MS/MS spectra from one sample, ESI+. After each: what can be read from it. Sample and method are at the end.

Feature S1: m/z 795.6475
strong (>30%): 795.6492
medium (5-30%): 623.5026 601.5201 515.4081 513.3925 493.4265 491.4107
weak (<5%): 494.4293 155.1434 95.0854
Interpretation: Best ion formula, uncertain: C49H88NaO6+. RT = 26.2 min.
Peak formulas, by exact mass: 95.0854 C7H11+ | 155.1434 C10H19O+ | 491.4107 C31H55O4+ | 493.4265 C31H57O4+ | 601.5201 C39H69O4+ (loss of C10H19NaO2) | 623.5026 C39H68NaO4+ (loss of C10H20O2) | 795.6492 C49H88NaO6+ (precursor)

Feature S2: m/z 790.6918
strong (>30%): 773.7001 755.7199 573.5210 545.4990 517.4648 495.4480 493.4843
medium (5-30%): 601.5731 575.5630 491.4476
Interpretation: Best ion formula, uncertain: C49H92NO6+. RT = 26.3 min

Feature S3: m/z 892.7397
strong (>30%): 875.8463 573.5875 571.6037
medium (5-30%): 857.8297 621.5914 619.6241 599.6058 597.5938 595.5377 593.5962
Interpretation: Best ion formula, uncertain: C57H98NO6+. RT = 26.3 min

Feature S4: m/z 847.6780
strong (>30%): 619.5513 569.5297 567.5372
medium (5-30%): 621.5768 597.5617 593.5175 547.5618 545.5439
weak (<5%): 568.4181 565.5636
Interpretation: Likely formula C53H92O6 ([M+Na]+, ion C53H92NaO6+). Likely class: Glycerolipids. A better scan would help confirm this. Confidence 0.91. RT = 26.3 min.
Peak formulas, by exact mass: 567.5372 C36H71O4+ | 597.5617 C41H73O2+

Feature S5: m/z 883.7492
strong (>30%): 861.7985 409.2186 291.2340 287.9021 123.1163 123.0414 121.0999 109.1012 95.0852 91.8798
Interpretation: Best ion formula, uncertain: C55H99N2O6+. This ion alone may not settle the call. RT = 26.4 min

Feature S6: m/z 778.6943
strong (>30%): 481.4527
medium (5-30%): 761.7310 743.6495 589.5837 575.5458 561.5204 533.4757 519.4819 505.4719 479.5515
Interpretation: The ion is C48H92NO6+. A better scan would help confirm this. RT = 26.4 min

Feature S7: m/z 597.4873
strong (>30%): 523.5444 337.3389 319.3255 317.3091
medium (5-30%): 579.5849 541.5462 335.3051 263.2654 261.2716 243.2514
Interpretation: The ion is C39H65O4+. A better scan would help confirm this. Some main peaks are unassigned, so the spectrum may be mixed. RT = 26.5 min

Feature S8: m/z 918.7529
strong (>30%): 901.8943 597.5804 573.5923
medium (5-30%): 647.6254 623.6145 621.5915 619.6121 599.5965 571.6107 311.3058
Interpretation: Best ion formula, uncertain: C59H100NO6+. RT = 26.5 min

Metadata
Sample origin: Homo sapiens
Acquired on: LTQ Velos ETD
Sample metadata: clinical group: reference population, no known metabolic disease; material: blood plasma; method: LC-MS/MS lipidomics positive mode
Data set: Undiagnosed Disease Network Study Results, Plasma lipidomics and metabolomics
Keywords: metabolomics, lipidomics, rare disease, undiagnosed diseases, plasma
